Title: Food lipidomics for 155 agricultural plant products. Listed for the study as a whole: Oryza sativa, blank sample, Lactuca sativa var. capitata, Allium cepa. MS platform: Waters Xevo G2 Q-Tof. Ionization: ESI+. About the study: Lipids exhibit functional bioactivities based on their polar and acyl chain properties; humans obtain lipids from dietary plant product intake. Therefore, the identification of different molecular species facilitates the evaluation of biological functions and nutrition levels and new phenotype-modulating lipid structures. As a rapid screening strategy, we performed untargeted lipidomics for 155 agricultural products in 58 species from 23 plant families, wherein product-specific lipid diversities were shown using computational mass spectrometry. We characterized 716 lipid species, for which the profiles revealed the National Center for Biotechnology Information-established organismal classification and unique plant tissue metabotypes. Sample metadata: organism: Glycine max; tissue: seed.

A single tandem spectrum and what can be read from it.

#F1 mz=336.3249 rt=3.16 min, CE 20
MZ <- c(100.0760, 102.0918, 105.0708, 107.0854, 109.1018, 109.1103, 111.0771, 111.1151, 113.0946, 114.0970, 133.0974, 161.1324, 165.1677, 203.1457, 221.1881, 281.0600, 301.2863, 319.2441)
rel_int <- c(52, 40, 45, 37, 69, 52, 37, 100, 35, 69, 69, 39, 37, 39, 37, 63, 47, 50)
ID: Tentative composition C22H42NO+. Much of the strong signal is not assigned to this ion.
